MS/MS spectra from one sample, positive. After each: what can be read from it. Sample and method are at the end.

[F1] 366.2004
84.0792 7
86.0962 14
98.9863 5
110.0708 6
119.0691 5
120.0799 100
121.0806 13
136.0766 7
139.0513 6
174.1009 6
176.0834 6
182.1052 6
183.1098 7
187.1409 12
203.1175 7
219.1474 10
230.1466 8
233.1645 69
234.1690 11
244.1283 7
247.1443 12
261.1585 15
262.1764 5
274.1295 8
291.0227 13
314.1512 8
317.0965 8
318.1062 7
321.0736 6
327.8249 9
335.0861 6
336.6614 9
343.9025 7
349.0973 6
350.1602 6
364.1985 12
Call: Best ion formula, uncertain: C18H28N3O5+. It comes off at 105 s.
Peak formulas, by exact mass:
261.1585 = C15H21N2O2+
247.1443 = C14H19N2O2+
244.1283 = C10H18N3O4+
233.1645 = C14H21N2O+
219.1474 = C13H19N2O+
203.1175 = C12H15N2O+
174.1009 = C10H12N3+
120.0799 = C8H10N+
119.0691 = C5H11O3+
110.0708 = C5H8N3+
86.0962 = C5H12N+
84.0792 = C5H10N+
Structure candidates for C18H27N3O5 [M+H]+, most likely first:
0.21 Phe-Ile-Ser, CCC(C)C(NC(=O)C(N)Cc1ccccc1)C(=O)NC(CO)C(=O)O
0.11 Phe-Leu-Ser, CC(C)CC(NC(=O)C(N)Cc1ccccc1)C(=O)NC(CO)C(=O)O
0.07 Leu-Phe-Ser, CC(C)CC(N)C(=O)NC(Cc1ccccc1)C(=O)NC(CO)C(=O)O
0.04 Phe-Thr-Val, CC(C)C(NC(=O)C(NC(=O)C(N)Cc1ccccc1)C(C)O)C(=O)O
0.57 something else

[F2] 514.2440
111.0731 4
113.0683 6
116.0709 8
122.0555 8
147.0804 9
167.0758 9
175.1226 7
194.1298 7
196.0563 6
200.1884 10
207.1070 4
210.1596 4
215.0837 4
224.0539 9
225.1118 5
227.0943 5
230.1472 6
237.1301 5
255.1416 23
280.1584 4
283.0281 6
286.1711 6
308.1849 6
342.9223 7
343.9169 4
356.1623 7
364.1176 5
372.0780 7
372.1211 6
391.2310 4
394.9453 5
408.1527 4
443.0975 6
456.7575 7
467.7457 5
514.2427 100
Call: C21H36N7O6S+; most likely C21H35N7O6S as [M+H]+. No structure assigned. A better scan would help confirm this. It comes off at 104 s.
Peak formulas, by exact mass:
514.2427 = C21H36N7O6S+ precursor
408.1527 = C17H24N6O4S+•
391.2310 = C20H31N4O4+
372.1211 = C15H22N3O6S+
356.1623 = C16H26N3O4S+
286.1711 = C8H24N5O6+
283.0281 = C7H5N7O6+•
210.1596 = C11H20N3O+
207.1070 = C6H15N4O4+
175.1226 = C11H15N2+
147.0804 = C10H11O+
116.0709 = C5H10NO2+

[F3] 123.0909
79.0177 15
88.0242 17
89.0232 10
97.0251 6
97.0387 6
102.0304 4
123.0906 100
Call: Best ion formula, uncertain: C7H11N2+. A better scan would help confirm this. It comes off at 103 s.

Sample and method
Study organism: Homo sapiens
Acquired on: maXis
Study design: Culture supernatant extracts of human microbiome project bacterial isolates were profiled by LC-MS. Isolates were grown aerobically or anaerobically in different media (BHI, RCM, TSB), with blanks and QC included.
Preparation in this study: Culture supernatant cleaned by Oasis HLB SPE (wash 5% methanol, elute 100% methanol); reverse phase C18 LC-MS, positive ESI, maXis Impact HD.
Material: culture supernatant
Method: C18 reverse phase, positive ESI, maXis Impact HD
Medium: tryptic soy broth
Extract: SPE, 100% methanol elution
Setting: anaerobic
Strain: Selenomonas noxia F0398
Data set: HMP cultures full set
